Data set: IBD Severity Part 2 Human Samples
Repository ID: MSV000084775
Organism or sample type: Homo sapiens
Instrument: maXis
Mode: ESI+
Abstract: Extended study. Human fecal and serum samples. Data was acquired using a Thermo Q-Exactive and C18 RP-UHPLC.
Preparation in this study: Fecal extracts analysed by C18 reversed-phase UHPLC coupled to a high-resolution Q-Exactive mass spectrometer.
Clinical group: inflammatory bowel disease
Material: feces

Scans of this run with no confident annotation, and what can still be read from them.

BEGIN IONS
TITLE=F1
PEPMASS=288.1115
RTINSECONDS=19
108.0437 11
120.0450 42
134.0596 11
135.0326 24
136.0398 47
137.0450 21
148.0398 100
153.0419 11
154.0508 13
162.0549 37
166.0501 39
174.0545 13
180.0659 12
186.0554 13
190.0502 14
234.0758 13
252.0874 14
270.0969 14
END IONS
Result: Probably not a sample metabolite as such: calcium adduct ion, CaC11H22NO5+. (p = 0.56)

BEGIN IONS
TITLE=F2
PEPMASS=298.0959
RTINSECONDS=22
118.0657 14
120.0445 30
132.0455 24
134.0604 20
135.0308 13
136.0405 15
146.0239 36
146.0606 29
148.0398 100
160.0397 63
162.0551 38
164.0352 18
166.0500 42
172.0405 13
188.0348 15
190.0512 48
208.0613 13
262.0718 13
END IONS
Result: Probably not a sample metabolite as such: calcium adduct ion, CaC12H20NO5+. (p = 0.56)

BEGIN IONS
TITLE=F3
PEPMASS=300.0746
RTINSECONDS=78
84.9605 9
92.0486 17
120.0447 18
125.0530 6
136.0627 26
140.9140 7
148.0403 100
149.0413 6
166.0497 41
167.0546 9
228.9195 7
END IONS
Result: Tentative composition C12H14NO8+. This scan alone may not settle the call. (p = 0.76).
Annotated peaks: 92.0486 C6H6N+; 120.0447 C7H6NO+; 148.0403 C8H6NO2+; 166.0497 C8H8NO3+

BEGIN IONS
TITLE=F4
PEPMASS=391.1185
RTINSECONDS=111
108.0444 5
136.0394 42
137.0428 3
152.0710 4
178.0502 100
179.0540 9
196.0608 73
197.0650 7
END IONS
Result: Tentative composition C18H19N2O8+. This ion alone may not settle the call. (p = 0.62).
Annotated peaks: 108.0444 C6H6NO+; 136.0394 C7H6NO2+; 152.0710 C8H10NO2+; 178.0502 C9H8NO3+; 196.0608 C9H10NO4+

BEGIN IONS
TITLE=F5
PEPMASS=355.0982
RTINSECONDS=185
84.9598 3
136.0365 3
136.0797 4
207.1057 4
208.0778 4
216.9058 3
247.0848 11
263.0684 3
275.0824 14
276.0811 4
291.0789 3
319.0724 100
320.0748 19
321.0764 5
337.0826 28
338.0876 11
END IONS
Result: Tentative composition C18H15N2O6+. (p = 0.65).
Annotated peaks: 247.0848 C16H11N2O+; 275.0824 C17H11N2O2+; 319.0724 C18H11N2O4+; 337.0826 C18H13N2O5+

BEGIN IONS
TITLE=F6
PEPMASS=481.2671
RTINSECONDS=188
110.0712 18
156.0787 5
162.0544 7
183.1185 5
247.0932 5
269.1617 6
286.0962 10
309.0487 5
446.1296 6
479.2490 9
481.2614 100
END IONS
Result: Ion formula C20H42NaO11+; adduct and structure open. This ion alone may not settle the call.

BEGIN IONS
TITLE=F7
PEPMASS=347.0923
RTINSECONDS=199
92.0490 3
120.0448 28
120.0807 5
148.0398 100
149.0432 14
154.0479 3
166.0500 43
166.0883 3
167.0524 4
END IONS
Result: C16H15N2O7+; most likely C16H14N2O7 as [M+H]+. No structure assigned. This scan alone may not settle the call. (p = 0.81).
Annotated peaks: 120.0448 C7H6NO+; 120.0807 C8H10N+; 148.0398 C8H6NO2+; 166.0500 C8H8NO3+

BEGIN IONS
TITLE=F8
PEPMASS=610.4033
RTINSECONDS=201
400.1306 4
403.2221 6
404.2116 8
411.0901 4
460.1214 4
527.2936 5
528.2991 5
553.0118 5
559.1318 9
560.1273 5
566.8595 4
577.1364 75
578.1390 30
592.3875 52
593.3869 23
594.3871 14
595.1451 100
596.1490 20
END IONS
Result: Tentative composition C33H56NO9+. This scan alone may not settle the call. Much of the strong signal is not assigned to this ion.

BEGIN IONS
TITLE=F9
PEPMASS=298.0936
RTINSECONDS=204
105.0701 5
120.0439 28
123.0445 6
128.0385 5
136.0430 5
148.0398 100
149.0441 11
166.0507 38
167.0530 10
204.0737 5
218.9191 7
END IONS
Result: C13H16NO7+; most likely C13H15NO7 as [M+H]+. No structure assigned. (p = 0.74).
Annotated peaks: 105.0701 C8H9+; 120.0439 C7H6NO+; 123.0445 C7H7O2+; 148.0398 C8H6NO2+; 166.0507 C8H8NO3+

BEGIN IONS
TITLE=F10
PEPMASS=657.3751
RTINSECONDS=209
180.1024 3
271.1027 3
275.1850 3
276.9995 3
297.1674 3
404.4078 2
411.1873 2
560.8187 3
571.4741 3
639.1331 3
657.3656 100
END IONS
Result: Tentative composition C28H58NaO15+. This ion alone may not settle the call.

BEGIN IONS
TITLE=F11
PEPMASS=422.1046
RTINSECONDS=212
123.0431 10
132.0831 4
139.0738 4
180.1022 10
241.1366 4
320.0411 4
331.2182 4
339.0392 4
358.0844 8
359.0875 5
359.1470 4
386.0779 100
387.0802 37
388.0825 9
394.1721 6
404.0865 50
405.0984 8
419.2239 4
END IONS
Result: Tentative composition C21H16N3O7+. (p = 0.66).
Annotated peaks: 123.0431 C7H7O2+; 358.0844 C20H12N3O4+; 386.0779 C21H12N3O5+; 404.0865 C21H14N3O6+

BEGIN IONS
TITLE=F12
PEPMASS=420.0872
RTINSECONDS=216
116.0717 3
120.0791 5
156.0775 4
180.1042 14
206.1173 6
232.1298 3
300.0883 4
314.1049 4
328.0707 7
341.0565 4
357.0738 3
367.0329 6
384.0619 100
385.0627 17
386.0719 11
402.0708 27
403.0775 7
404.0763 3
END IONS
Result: Tentative composition C21H14N3O7+. (p = 0.81).
Annotated peaks: 328.0707 C19H10N3O3+; 402.0708 C21H12N3O6+

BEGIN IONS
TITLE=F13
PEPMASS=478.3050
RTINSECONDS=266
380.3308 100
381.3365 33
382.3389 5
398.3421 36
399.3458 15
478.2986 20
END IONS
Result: Tentative composition C27H44NO4S+. Likely class: Steroids and steroid derivatives. (p = 0.63).
Annotated peaks: 380.3308 C27H42N+; 398.3421 C27H44NO+; 478.2986 C27H44NO4S+ precursor

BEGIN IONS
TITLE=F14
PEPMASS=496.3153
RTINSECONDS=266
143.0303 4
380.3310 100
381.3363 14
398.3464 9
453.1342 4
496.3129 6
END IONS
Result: C27H46NO5S+; most likely C27H45NO5S as [M+H]+. No structure assigned. Likely class: Steroids and steroid derivatives. This scan alone may not settle the call. (p = 0.87).
Ranked candidates for C27H45NO5S [M+H]+: CC1CCC2(NC1)OC1CC3C4CCC5CC(OS(=O)(=O)O)CCC5(C)C4CCC3(C)C1C2C (in silico) (0.15); not listed (0.85)
Annotated peaks: 380.3310 C24H46NS+

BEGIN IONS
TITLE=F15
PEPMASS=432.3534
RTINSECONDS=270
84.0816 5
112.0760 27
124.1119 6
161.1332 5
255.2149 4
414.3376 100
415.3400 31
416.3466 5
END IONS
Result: Tentatively CC1CNC2C(C)C3C(CC4C5CCC6CC(O)CCC6(C)C5CCC43C)OC2(O)C1 or a related isomer (C27H45NO3, [M+H]+). (p = 0.51).
Ranked candidates for C27H45NO3 [M+H]+: CC1CNC2C(C)C3C(CC4C5CCC6CC(O)CCC6(C)C5CCC43C)OC2(O)C1 (0.35); CC1CNC2(CC1O)OC1CC3C4CCC5CC(O)CCC5(C)C4CCC3(C)C1C2C (0.06); Peimine, CC1CCC2N(C1)CC1C3CC4C(CC(O)C5CC(O)CCC54C)C3CCC1C2(C)O (0.03); not listed (0.56)
Annotated peaks: 84.0816 C5H10N+; 112.0760 C6H10NO+; 124.1119 C8H14N+; 161.1332 C12H17+; 414.3376 C27H44NO2+

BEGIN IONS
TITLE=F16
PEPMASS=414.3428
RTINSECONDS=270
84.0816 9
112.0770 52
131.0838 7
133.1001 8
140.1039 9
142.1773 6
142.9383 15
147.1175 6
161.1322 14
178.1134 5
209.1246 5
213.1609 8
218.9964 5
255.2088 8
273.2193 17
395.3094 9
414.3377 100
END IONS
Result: Tentative composition C27H44NO2+. This scan alone may not settle the call.

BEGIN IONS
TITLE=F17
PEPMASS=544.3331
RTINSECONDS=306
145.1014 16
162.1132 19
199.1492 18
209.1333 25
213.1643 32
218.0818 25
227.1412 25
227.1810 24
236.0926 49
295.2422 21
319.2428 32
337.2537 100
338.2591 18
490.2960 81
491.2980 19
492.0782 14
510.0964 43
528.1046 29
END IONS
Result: C31H46NO7+; most likely C31H45NO7 as [M+H]+. No structure assigned. This scan alone may not settle the call. (p = 0.92).
Ranked candidates for C31H45NO7 [M+H]+: CC(CCC(=O)Nc1ccc(O)c(C(=O)O)c1)C1CCC2C3C(O)CC4CC(O)CCC4(C)C3CC(O)C12C (in silico) (0.17); not listed (0.83)
Annotated peaks: 145.1014 C11H13+; 162.1132 C7H16NO3+; 199.1492 C15H19+; 209.1333 C16H17+; 213.1643 C16H21+; 218.0818 C12H12NO3+; 227.1412 C16H19O+; 236.0926 C12H14NO4+; 295.2422 C22H31+; 490.2960 C31H40NO4+

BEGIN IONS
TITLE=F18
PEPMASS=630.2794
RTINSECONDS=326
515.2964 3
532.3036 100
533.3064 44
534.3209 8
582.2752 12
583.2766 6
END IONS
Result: C31H45NNaO9S+; most likely C31H45NO9S as [M+Na]+. No structure assigned. This ion alone may not settle the call. (p = 0.82).
Annotated peaks: 532.3036 C31H43NNaO5+; 534.3209 C31H45NNaO5+

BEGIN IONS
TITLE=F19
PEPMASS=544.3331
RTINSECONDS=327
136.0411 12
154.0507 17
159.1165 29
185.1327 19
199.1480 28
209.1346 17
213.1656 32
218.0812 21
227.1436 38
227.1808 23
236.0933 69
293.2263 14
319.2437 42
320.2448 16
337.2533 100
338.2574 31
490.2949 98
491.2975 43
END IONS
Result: C31H46NO7+; most likely C31H45NO7 as [M+H]+. No structure assigned. Likely class: Steroids and steroid derivatives. This scan alone may not settle the call. (p = 0.91).
Ranked candidates for C31H45NO7 [M+H]+: CC(CCC(=O)Nc1ccc(O)c(C(=O)O)c1)C1CCC2C3C(O)CC4CC(O)CCC4(C)C3CC(O)C12C (in silico) (0.17); not listed (0.83)
Annotated peaks: 154.0507 C7H8NO3+; 159.1165 C12H15+; 185.1327 C14H17+; 199.1480 C15H19+; 218.0812 C12H12NO3+; 227.1436 C16H19O+; 227.1808 C17H23+; 293.2263 C22H29+; 490.2949 C31H40NO4+

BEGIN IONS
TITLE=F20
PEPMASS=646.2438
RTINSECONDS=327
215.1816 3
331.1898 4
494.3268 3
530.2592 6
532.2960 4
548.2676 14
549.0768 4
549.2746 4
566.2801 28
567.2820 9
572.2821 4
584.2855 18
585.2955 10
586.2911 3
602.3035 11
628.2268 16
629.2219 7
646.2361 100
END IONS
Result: Tentative composition C31H45KNO9S+. This ion alone may not settle the call. (p = 0.54).
Annotated peaks: 215.1816 C13H27S+; 530.2592 C29H40NO6S+; 548.2676 C29H42NO7S+; 566.2801 C31H45KNO6+; 572.2821 C31H42NO9+; 628.2268 C31H43KNO8S+; 629.2219 C31H42KO9S+; 646.2361 C31H45KNO9S+ precursor

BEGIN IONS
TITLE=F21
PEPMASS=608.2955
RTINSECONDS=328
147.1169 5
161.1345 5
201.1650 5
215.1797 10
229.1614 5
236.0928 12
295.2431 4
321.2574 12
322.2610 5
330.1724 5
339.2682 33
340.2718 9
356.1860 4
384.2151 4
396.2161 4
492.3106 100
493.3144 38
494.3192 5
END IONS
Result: C31H46NO9S+; most likely C31H45NO9S as [M+H]+. No structure assigned. (p = 0.81).
Ranked candidates for C31H45NO9S [M+H]+: CC(CCC(=O)Nc1ccc(O)c(C(=O)O)c1)C1CCC2C3CCC4CC(OS(=O)(=O)O)CCC4(C)C3CC(O)C12C (in silico) (0.22); not listed (0.78)
Annotated peaks: 147.1169 C11H15+; 161.1345 C9H21S+; 229.1614 C13H25OS+; 492.3106 C28H46NO4S+

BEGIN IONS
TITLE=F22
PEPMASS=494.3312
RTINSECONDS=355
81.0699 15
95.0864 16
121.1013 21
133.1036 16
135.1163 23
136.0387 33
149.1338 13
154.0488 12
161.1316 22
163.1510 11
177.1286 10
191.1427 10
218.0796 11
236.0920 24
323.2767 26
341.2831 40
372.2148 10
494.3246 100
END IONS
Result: Tentative composition C28H48NO4S+. (p = 0.80).
Annotated peaks: 81.0699 C6H9+; 95.0864 C7H11+; 121.1013 C9H13+; 133.1036 C7H17S+; 135.1163 C10H15+; 136.0387 C7H6NO2+; 154.0488 C7H8NO3+; 161.1316 C12H17+; 177.1286 C9H21OS+; 191.1427 C13H19O+; 218.0796 C12H12NO3+; 323.2767 C21H39S+; 372.2148 C19H34NO4S+; 494.3246 C28H48NO4S+ precursor

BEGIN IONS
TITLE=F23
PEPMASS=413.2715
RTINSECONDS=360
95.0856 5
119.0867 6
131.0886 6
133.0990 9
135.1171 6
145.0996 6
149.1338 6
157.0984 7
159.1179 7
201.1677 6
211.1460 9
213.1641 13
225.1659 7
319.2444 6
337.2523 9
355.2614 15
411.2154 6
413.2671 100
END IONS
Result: Tentative composition C27H33N4+. This ion alone may not settle the call.

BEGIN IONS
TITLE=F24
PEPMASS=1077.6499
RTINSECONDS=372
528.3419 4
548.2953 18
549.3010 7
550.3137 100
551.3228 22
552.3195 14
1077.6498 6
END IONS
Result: Ion formula C62H90N2NaO12+; adduct and structure open. This ion alone may not settle the call. Much of the strong signal is not assigned to this ion.

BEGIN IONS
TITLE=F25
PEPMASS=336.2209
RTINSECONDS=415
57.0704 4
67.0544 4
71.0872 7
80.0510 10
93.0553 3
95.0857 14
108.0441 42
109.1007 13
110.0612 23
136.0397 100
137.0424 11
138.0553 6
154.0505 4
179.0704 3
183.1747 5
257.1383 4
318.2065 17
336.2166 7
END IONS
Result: [M+H]+ of C19H29NO4; probably 5-(dodecanoylamino)-2-hydroxybenzoic acid, CCCCCCCCCCCC(=O)Nc1ccc(O)c(C(=O)O)c1 or a near isomer. Likely class: Benzene and substituted derivatives. (p = 0.72).
Ranked candidates for C19H29NO4 [M+H]+: 5-(dodecanoylamino)-2-hydroxybenzoic acid, CCCCCCCCCCCC(=O)Nc1ccc(O)c(C(=O)O)c1 (0.72); not listed (0.28)
Annotated peaks: 95.0857 C7H11+; 108.0441 C6H6NO+; 109.1007 C8H13+; 110.0612 C6H8NO+; 136.0397 C7H6NO2+; 138.0553 C7H8NO2+; 183.1747 C12H23O+; 318.2065 C19H28NO3+; 336.2166 C19H30NO4+ precursor
